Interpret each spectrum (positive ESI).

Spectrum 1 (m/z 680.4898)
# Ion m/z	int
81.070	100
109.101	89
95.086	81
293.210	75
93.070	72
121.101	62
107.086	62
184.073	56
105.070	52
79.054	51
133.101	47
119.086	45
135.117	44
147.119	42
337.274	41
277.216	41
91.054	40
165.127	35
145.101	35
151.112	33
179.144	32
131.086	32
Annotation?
By mass alone: 145.101 C11H13+, 135.117 C10H15+, 133.101 C10H13+, 131.086 C10H11+, 119.086 C9H11+, 109.101 C8H13+, 107.086 C8H11+, 105.070 C8H9+, 95.086 C7H11+, 93.070 C7H9+, 91.054 C7H7+, 81.070 C6H9+, 79.054 C6H7+. Formula candidates: C42H66NO6+ (score 0.18, explains 96%). Elutes at 5.7 min.

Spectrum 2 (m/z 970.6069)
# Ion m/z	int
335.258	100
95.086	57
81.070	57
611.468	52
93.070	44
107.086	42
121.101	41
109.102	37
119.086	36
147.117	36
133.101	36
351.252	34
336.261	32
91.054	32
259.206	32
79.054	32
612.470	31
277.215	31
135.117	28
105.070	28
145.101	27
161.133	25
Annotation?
By mass alone: 161.133 C12H17+, 147.117 C11H15+, 145.101 C11H13+, 135.117 C10H15+, 133.101 C10H13+, 119.086 C9H11+, 109.102 C8H13+, 107.086 C8H11+, 105.070 C8H9+, 95.086 C7H11+, 93.070 C7H9+, 91.054 C7H7+, 81.070 C6H9+, 79.054 C6H7+. Elutes at 5.7 min.

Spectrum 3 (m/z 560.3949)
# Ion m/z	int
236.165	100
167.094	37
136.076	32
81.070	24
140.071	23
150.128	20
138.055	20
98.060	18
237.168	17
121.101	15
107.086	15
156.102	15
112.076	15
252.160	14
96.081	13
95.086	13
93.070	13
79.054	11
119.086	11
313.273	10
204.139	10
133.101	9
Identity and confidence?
Formula candidates: C33H54NO6+ (score 0.59, explains 95%). Assuming C33H54NO6+: fragment formulas: 313.273 C19H37O3+, 252.160 C14H22NO3+, 236.165 C14H22NO2+, 204.139 C13H18NO+, 156.102 C8H14NO2+, 150.128 C10H16N+, 133.101 C10H13+, 119.086 C9H11+, 107.086 C8H11+, 95.086 C7H11+, 93.070 C7H9+, 81.070 C6H9+, 79.054 C6H7+. Elutes at 5.8 min.

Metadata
Sample origin: Zea mays
Mass spectrometer: Q-Exactive
Preparation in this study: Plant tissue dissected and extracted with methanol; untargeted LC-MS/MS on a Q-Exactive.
Material: corn plant tissue
Treatment: untreated control
Extract: methanol
Dataset: Corn-Bacillus Interaction V
Accession: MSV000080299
